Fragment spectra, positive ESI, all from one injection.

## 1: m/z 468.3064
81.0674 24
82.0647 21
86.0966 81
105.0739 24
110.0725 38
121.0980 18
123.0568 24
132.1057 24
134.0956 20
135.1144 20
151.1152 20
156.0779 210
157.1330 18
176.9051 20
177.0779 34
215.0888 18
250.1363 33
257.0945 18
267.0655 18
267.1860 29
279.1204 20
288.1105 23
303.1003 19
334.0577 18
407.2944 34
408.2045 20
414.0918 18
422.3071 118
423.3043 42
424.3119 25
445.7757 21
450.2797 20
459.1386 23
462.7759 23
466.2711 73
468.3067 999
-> Best ion formula, uncertain: C24H42N3O6+. A better scan would help confirm this. It comes off at 3.9 min.

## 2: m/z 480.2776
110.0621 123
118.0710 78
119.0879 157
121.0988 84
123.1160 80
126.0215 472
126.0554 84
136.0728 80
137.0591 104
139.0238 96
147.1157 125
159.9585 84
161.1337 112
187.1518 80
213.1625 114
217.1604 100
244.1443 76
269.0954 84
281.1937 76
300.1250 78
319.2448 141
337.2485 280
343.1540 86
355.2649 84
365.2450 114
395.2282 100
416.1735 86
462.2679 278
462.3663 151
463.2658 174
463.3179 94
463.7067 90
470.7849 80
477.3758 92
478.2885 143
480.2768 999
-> Best ion formula, uncertain: C26H42NO5S+. Possibly formed in the source. It comes off at 4.0 min.

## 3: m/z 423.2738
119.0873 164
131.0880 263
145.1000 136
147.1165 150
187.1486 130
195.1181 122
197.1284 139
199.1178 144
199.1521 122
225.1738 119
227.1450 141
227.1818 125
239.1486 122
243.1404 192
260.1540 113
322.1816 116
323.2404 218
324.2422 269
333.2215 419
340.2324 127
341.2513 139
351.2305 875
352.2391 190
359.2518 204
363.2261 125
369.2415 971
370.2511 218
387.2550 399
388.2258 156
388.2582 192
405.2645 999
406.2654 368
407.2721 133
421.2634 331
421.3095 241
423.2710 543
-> Neutral losses: H2O to 405.2645, 2 H2O to 387.2550, 3 H2O to 369.2415. By mass alone: 147.1165 C11H15+. No confident formula. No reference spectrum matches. It comes off at 4.0 min.

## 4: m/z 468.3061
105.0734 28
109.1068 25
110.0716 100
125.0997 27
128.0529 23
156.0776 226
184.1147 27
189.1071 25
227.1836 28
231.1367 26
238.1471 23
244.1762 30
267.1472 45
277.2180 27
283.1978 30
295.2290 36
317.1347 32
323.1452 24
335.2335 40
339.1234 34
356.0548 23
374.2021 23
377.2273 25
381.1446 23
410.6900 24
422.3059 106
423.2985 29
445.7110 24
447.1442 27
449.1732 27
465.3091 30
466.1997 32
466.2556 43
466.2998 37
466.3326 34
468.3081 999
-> Best ion formula, uncertain: C24H42N3O6+. It comes off at 4.0 min.

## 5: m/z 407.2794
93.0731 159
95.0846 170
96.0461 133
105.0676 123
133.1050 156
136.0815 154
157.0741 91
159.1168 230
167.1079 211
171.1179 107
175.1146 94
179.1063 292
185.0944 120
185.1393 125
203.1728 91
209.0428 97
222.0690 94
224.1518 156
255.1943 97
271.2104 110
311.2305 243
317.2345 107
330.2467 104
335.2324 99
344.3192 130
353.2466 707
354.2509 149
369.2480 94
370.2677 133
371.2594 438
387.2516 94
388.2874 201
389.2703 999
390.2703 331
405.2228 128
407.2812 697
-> Likely formula C24H38O5 ([M+H]+, ion C24H39O5+). It comes off at 4.0 min.
Peak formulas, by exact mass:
159.1168 C12H15+
167.1079 C10H15O2+
171.1179 C13H15+
179.1063 C11H15O2+
317.2345 C17H33O5+ (loss of C7H6)
353.2466 C24H33O2+ (loss of 3 H2O)
371.2594 C24H35O3+ (loss of 2 H2O)
389.2703 C24H37O4+ (loss of H2O)
407.2812 C24H39O5+ (precursor)

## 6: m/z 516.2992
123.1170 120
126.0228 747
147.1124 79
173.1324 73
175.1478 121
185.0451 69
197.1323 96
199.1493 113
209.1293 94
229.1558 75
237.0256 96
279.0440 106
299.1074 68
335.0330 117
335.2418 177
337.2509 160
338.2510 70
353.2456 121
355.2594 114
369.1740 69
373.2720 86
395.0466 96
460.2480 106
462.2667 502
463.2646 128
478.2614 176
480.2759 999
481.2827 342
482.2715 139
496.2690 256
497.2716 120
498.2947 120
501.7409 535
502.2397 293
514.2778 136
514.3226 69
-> Ion formula C26H46NO7S+; adduct and structure open. A better scan would help confirm this. It comes off at 4.0 min.

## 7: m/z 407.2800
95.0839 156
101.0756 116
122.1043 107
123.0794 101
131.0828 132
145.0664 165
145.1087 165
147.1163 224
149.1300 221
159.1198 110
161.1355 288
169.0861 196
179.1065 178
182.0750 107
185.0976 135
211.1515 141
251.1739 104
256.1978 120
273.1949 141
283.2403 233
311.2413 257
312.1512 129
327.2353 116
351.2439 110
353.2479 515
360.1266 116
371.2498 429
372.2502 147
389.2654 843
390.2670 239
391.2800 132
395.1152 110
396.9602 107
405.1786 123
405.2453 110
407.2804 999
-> Best ion formula, uncertain: C24H39O5+. It comes off at 4.0 min.

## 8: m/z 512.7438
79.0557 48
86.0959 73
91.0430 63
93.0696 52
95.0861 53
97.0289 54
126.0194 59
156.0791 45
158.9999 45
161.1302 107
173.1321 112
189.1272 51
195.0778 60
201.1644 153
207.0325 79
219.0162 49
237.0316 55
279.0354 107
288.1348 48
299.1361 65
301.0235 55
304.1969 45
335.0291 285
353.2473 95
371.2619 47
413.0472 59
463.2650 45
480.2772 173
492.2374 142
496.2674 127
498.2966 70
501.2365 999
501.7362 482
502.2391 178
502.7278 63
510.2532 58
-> By mass alone: 173.1321 C13H17+, 126.0194 C5H4NO3+, 97.0289 C5H5O2+, 95.0861 C7H11+, 93.0696 C7H9+, 86.0959 C5H12N+. No confident formula. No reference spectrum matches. It comes off at 4.1 min.

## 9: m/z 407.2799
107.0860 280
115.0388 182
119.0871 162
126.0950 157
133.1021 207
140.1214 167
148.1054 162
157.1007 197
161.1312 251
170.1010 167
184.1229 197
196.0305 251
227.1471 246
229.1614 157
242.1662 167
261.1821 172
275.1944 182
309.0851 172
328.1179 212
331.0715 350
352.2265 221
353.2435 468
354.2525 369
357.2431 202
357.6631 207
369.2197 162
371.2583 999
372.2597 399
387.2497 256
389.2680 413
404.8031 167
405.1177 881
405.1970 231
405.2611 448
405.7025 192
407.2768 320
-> Likely formula C24H38O5 ([M+H]+, ion C24H39O5+). It comes off at 4.2 min.

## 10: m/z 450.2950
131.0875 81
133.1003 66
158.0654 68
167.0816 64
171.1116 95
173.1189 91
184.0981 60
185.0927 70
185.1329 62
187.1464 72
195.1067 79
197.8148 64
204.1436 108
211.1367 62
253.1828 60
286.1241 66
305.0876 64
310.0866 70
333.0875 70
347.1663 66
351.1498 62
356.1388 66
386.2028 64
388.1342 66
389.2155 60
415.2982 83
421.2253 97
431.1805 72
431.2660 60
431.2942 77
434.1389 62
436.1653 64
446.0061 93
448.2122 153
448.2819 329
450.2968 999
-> Best ion formula, uncertain: C24H40N3O5+. A better scan would help confirm this. It comes off at 4.2 min.

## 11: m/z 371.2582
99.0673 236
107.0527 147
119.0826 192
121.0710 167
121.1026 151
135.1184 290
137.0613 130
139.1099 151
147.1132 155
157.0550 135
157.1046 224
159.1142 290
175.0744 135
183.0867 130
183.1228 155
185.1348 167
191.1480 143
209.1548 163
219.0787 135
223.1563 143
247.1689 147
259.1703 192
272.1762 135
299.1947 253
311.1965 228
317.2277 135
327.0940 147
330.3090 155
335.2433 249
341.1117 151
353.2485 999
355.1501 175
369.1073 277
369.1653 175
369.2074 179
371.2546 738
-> Neutral losses: H2O to 353.2485, 3 H2O to 317.2277. By mass alone: 147.1132 C6H15N2O2+. No confident formula. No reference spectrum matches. It comes off at 4.2 min.

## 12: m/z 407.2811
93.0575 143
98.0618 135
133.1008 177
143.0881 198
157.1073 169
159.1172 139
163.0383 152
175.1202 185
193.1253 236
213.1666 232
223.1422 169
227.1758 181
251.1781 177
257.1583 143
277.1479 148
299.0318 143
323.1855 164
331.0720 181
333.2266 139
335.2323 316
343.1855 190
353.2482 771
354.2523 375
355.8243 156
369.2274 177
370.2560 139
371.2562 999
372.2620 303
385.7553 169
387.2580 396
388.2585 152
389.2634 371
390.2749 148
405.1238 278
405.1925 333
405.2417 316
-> Ion formula C24H39O5+; adduct and structure open. A better scan would help confirm this. Some main peaks are unassigned, so the spectrum may be mixed. It comes off at 4.2 min.

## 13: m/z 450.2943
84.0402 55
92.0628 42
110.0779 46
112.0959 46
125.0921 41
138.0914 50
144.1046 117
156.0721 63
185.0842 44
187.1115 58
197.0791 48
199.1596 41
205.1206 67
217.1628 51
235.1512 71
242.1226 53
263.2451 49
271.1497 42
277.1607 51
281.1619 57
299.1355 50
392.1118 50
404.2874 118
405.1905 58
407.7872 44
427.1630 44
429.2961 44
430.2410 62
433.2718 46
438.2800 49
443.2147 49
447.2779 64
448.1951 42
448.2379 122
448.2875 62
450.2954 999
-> Best ion formula, uncertain: C24H40N3O5+. A better scan would help confirm this. It comes off at 4.2 min.

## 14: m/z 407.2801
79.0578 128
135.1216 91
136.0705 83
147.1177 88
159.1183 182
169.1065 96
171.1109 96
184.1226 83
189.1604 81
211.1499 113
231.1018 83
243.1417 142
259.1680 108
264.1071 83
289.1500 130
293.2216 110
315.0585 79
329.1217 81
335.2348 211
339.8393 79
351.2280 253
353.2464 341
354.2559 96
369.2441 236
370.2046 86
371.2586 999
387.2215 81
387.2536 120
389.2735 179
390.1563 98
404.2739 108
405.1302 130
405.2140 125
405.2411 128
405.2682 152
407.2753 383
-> Best ion formula, uncertain: C24H39O5+. It comes off at 4.2 min.

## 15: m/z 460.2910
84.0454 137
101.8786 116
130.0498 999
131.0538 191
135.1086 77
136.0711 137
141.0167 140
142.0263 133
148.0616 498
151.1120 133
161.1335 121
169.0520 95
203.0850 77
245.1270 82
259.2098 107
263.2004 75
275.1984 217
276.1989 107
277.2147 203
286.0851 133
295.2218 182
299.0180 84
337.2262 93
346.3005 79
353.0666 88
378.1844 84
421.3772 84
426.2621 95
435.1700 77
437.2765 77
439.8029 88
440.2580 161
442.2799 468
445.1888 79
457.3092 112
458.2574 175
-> Best ion formula, uncertain: C23H42NO8+. It comes off at 4.2 min.
Peak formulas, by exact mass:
84.0454 C4H6NO+
130.0498 C5H8NO3+
142.0263 C6H6O4+•
148.0616 C5H10NO4+
151.1120 C10H15O+
161.1335 C12H17+
263.2004 C17H27O2+
442.2799 C23H40NO7+ (loss of H2O)

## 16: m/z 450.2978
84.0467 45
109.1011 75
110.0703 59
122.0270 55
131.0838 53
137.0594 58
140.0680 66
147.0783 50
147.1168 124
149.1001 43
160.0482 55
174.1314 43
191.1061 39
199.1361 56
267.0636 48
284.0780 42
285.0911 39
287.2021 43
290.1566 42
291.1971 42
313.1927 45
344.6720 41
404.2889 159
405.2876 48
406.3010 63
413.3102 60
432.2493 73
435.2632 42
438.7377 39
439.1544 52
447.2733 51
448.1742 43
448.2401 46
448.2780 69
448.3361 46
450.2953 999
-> Best ion formula, uncertain: C24H40N3O5+. A better scan would help confirm this. It comes off at 4.2 min.

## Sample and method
Organism: Mus musculus
Acquired on: maXis
Preparation in this study: Extracts of mouse samples analysed by LC-MS on a maXis qTOF; extraction solvent blanks included.
Title: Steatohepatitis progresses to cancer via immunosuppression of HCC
Keywords: HCC, NAFLD, NASH
